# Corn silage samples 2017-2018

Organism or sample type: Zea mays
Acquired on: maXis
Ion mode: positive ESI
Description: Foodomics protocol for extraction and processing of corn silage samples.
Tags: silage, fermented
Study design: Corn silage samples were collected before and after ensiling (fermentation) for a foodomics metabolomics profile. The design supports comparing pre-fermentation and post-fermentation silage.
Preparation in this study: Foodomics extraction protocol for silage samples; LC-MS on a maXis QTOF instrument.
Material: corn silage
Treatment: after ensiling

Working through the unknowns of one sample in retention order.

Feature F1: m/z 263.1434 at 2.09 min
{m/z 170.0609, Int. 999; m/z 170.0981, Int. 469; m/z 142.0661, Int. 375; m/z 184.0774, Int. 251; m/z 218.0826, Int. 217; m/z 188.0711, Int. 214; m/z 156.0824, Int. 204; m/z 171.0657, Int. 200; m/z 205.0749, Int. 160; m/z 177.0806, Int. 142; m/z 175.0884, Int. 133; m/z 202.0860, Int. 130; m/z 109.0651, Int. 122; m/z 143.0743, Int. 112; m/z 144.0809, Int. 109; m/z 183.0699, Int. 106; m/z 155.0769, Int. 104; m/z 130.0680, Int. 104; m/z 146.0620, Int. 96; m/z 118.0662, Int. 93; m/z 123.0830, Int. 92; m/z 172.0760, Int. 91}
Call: Not annotated.

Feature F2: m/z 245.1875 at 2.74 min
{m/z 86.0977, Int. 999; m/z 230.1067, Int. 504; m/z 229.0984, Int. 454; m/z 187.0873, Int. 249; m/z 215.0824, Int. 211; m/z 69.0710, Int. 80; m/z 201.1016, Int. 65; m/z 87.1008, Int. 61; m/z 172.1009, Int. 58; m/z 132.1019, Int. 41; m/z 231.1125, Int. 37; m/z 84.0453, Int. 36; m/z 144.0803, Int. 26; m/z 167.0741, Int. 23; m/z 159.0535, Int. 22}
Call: Likely formula C12H24N2O3 ([M+H]+, ion C12H25N2O3+). Some main peaks are unassigned, so the spectrum may be mixed.

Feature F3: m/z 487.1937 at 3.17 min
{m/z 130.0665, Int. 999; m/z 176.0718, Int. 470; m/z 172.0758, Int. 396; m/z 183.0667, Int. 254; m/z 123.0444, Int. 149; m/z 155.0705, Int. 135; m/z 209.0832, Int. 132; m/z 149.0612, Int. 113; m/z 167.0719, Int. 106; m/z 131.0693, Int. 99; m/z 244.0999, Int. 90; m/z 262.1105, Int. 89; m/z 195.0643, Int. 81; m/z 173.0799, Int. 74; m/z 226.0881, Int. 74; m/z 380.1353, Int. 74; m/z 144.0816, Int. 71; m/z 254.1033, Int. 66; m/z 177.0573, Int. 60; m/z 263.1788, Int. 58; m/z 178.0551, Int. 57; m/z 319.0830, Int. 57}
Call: Likely formula C21H27NO11 ([M+NH4]+, ion C21H31N2O11+). (p = 0.80).
Assigned peaks: 123.0444: C7H7O2+; 130.0665: C9H8N+; 144.0816: C10H10N+; 149.0612: C9H9O2+; 155.0705: C8H11O3+; 167.0719: C9H11O3+; 172.0758: C11H10NO+; 176.0718: C10H10NO2+; 177.0573: C10H9O3+; 183.0667: C9H11O4+; 195.0643: C5H11N2O6+; 209.0832: C11H13O4+; 226.0881: C14H12NO2+; 244.0999: C14H14NO3+; 254.1033: C12H16NO5+; 262.1105: C14H16NO4+; 263.1788: C15H23N2O2+
Possible structures for C21H27NO11 [M+NH4]+ (probability): 0.17 O=C(O)Cc1cn(C2OCC(O)C(O)C2OC2OC(CO)C(O)C(O)C2O)c2ccccc12; 0.83 something else

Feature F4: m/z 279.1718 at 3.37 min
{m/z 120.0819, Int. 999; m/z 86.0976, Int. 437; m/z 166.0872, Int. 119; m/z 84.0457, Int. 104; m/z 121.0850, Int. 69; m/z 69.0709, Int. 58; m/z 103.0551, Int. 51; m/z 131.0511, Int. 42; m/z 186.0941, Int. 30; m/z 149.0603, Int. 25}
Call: Tentatively H-Phe-Leu-OH, CC(C)CC(NC(=O)C(N)Cc1ccccc1)C(=O)O or a related isomer (C15H22N2O3, [M+H]+). (p = 0.54).
Assigned peaks: 69.0709: C5H9+; 84.0457: C4H6NO+; 86.0976: C5H12N+; 103.0551: C8H7+; 120.0819: C8H10N+; 131.0511: C9H7O+; 166.0872: C9H12NO2+

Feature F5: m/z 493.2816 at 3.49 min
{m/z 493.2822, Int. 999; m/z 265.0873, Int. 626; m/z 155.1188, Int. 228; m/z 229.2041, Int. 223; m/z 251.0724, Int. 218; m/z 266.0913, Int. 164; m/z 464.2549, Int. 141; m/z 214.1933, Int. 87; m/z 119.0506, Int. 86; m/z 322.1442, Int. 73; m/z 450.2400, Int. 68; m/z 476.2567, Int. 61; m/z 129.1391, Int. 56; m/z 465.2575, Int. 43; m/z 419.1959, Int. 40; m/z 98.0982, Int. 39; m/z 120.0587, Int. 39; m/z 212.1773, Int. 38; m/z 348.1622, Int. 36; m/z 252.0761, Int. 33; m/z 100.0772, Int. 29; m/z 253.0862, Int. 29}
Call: Tentatively O=C1C2c3cc(ccc3OC2c2ccc(O)cc2)C2CC(O)=NCCCN1CCCCNCCCN2 or a related isomer (C28H36N4O4, [M+H]+). (p = 0.51).
Assigned peaks: 98.0982: C6H12N+; 100.0772: C5H10NO+; 119.0506: C8H7O+; 129.1391: C7H17N2+; 155.1188: C8H15N2O+; 212.1773: C11H22N3O+; 214.1933: C11H24N3O+; 229.2041: C11H25N4O+; 251.0724: C16H11O3+; 265.0873: C17H13O3+; 322.1442: C20H20NO3+; 348.1622: C22H22NO3+; 450.2400: C26H32N3O4+ (loss of C2H5N); 464.2549: C27H34N3O4+ (loss of CH3N); 476.2567: C28H34N3O4+ (loss of NH3); 493.2822: precursor
Possible structures for C28H36N4O4 [M+H]+ (probability): 0.35 O=C1C2c3cc(ccc3OC2c2ccc(O)cc2)C2CC(O)=NCCCN1CCCCNCCCN2; 0.12 O=C1CC2NCCCNCCCCN(CCCN1)C(=O)C=Cc1ccc(O)c(c1)Oc1ccc2cc1; 0.11 O=C1CC2NCCCNCCCCN(CCCN1)C(=O)C1c3c(cccc32)OC1c1ccc(O)cc1; 0.06 O=C1CC2NCCCCNCCCN(CCCN1)C(=O)C1c3cc2ccc3OC1c1ccc(O)cc1; 0.36 something else

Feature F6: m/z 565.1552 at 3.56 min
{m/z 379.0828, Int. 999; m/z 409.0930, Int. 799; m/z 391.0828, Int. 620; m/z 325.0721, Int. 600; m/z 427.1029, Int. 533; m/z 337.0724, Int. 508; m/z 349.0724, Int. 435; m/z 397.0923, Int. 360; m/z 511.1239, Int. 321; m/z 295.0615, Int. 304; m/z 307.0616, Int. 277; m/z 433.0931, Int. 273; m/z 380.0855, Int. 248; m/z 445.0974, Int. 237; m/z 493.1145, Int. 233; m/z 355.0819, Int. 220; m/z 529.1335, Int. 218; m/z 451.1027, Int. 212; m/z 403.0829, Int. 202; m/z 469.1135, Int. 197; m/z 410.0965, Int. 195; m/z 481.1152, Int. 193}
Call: Composition C26H29O14+; not identified further. (p = 1.00).
Assigned peaks: 295.0615: C17H11O5+; 307.0616: C18H11O5+; 325.0721: C18H13O6+; 337.0724: C19H13O6+; 355.0819: C19H15O7+; 397.0923: C21H17O8+; 403.0829: C23H15O7+; 427.1029: C22H19O9+; 433.0931: C24H17O8+; 445.0974: C25H17O8+; 451.1027: C24H19O9+; 469.1135: C24H21O10+ (loss of C2H8O4); 481.1152: C25H21O10+ (loss of CH8O4); 493.1145: C26H21O10+ (loss of H8O4); 511.1239: C26H23O11+ (loss of 3 H2O)

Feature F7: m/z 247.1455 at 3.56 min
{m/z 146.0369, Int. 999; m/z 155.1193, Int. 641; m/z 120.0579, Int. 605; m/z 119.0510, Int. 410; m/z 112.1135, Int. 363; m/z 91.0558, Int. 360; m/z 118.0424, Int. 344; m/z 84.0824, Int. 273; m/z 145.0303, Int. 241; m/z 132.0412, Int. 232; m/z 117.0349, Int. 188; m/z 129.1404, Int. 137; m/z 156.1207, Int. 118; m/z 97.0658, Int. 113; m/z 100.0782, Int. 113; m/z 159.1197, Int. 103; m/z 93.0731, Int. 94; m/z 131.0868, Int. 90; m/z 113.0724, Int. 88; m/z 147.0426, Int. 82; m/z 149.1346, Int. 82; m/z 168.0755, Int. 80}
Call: Tentative formulas, best first: C14H19N2O2+ 0.68. If C14H19N2O2+: main product ions: 155.1193 C8H15N2O+, 149.1346 C11H17+, 145.0303 C9H5O2+, 131.0868 C10H11+, 119.0510 C8H7O+, 117.0349 C8H5O+, 113.0724 C5H9N2O+, 112.1135 C7H14N+, 97.0658 C6H9O+, 91.0558 C7H7+, 84.0824 C5H10N+.

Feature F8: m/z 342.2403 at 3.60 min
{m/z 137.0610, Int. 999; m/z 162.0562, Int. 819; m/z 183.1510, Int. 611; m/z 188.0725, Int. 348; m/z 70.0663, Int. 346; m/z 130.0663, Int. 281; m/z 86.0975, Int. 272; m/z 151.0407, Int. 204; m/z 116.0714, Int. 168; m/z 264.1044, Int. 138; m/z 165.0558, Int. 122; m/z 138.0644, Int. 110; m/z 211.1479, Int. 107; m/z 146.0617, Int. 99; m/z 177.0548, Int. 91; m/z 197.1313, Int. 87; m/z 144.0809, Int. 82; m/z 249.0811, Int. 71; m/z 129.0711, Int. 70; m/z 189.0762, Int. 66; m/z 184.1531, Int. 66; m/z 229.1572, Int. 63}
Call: By mass alone: 130.0663 C9H8N+, 129.0711 C10H9+, 116.0714 C5H10NO2+, 86.0975 C5H12N+, 70.0663 C4H8N+. Possible markers: 130.0663 (indole methylene), 86.0975 (leucine or isoleucine immonium), 70.0663 (proline immonium).

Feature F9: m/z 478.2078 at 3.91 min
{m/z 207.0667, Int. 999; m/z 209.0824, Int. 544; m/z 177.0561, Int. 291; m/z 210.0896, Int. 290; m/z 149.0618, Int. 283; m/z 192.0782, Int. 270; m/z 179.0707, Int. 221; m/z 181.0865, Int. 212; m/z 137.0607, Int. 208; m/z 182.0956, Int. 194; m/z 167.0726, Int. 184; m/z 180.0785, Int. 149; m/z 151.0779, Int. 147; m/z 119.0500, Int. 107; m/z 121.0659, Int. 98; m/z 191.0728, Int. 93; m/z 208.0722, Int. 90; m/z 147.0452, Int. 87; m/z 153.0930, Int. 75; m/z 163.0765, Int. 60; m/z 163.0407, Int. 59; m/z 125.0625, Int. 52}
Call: Best ion formula, uncertain: C24H32NO9+. (p = 0.58).
Assigned peaks: 119.0500: C8H7O+; 121.0659: C8H9O+; 137.0607: C8H9O2+; 147.0452: C9H7O2+; 149.0618: C9H9O2+; 151.0779: C9H11O2+; 153.0930: C9H13O2+; 163.0407: C9H7O3+; 163.0765: C10H11O2+; 167.0726: C9H11O3+; 177.0561: C10H9O3+; 179.0707: C10H11O3+; 181.0865: C10H13O3+; 191.0728: C11H11O3+; 207.0667: C11H11O4+; 209.0824: C11H13O4+
Possible structures for C24H28O9 [M+NH4]+ (probability): 0.06 COc1cc(C(=O)C(C)Oc2c(OC)cc(C=CCO)cc2OC)cc(OC)c1OC(C)=O (in silico); 0.04 COc1cc(C(OC(C)=O)C(C)Oc2c(OC)cc(C=CC=O)cc2OC)cc(OC)c1O (in silico); 0.90 something else

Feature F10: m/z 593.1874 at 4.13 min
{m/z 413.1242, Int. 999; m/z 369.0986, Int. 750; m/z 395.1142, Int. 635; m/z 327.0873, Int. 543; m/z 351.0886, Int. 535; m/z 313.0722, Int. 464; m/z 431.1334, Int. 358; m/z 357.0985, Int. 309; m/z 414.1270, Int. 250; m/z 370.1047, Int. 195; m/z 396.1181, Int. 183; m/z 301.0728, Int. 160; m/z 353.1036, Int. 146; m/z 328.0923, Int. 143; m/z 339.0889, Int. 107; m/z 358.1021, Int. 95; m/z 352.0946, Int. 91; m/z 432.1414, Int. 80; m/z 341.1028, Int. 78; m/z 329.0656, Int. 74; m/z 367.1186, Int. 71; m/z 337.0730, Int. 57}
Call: Likely formula C28H32O14 ([M+H]+, ion C28H33O14+). Likely class: Flavonoids. (p = 0.96).
Assigned peaks: 301.0728: C16H13O6+; 313.0722: C17H13O6+; 327.0873: C18H15O6+; 337.0730: C19H13O6+; 339.0889: C19H15O6+; 341.1028: C19H17O6+; 351.0886: C20H15O6+; 353.1036: C20H17O6+; 357.0985: C19H17O7+; 367.1186: C21H19O6+; 369.0986: C20H17O7+; 395.1142: C22H19O7+; 413.1242: C22H21O8+
Possible structures for C28H32O14 [M+H]+ (probability): 0.18 COc1cc(-c2cc(=O)c3c(O)c(C4CC(O)C(O)C(C)O4)c(OC4OC(CO)C(O)C(O)C4O)cc3o2)ccc1O; 0.05 Torosaflavone B 3'-O-glucopyranoside, COc1ccc(-c2cc(=O)c3c(O)c(C4CC(O)C(O)C(C)O4)c(O)cc3o2)cc1OC1OC(CO)C(O)C(O)C1O; 0.77 something else

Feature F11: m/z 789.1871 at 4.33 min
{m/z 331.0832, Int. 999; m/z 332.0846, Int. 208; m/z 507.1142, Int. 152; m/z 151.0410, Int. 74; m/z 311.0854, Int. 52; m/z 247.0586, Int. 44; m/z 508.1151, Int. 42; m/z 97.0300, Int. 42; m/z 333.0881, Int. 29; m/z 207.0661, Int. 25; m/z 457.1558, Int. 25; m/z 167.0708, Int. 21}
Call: Likely formula C36H36O20 ([M+H]+, ion C36H37O20+). (p = 0.73).
Assigned peaks: 97.0300: C5H5O2+; 151.0410: C8H7O3+; 331.0832: C17H15O7+; 507.1142: C23H23O13+

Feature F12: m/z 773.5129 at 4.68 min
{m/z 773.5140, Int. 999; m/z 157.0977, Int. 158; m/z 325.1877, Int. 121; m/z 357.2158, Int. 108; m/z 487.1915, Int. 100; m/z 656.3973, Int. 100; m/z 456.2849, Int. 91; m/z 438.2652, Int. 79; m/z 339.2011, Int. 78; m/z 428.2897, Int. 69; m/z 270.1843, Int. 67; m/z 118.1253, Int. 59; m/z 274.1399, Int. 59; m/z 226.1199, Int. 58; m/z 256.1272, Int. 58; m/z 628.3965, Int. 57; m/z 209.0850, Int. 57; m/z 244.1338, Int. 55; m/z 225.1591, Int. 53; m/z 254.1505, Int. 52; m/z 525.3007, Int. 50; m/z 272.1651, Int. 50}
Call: No annotation.

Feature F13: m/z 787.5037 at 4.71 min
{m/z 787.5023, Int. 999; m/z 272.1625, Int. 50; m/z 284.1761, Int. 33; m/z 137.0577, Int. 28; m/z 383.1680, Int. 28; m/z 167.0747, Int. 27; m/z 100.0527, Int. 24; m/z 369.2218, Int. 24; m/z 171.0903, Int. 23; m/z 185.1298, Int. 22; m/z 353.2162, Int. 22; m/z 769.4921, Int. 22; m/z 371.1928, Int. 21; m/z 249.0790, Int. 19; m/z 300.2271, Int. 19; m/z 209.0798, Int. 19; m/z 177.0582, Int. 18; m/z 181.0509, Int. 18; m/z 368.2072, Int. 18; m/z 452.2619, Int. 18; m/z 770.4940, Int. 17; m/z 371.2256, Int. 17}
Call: Losses from the precursor: H2O to 769.4921.

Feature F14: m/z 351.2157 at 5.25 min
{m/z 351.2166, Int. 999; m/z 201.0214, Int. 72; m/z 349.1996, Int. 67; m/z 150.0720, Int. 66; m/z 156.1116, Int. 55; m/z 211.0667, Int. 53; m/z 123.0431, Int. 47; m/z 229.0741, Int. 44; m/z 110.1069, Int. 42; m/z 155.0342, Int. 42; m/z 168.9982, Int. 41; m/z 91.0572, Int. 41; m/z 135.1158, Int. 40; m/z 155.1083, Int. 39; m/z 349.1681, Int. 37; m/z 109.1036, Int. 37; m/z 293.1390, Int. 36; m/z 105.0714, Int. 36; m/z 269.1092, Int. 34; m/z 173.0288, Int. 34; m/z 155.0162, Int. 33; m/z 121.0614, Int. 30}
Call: Best ion formula, uncertain: C18H32NaO5+. The call may need more than this one scan.

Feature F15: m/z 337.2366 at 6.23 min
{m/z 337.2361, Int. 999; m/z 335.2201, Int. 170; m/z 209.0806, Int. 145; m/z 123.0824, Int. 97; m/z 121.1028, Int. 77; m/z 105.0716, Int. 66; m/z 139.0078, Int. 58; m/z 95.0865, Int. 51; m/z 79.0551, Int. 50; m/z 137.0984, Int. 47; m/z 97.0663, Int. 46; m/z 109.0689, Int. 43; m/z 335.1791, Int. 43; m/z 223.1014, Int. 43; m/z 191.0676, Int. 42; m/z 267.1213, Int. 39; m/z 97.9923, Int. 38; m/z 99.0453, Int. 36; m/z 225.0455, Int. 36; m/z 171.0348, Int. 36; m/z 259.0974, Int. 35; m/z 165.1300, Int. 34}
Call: Likely formula C18H34O4 ([M+Na]+, ion C18H34NaO4+). This ion alone may not settle the call. (p = 0.86).
Assigned peaks: 79.0551: C6H7+; 95.0865: C7H11+; 97.0663: C6H9O+; 99.0453: C5H7O2+; 105.0716: C8H9+; 121.1028: C9H13+; 123.0824: C8H11O+; 137.0984: C9H13O+; 165.1300: C11H17O+; 209.0806: C9H14NaO4+; 337.2361: precursor
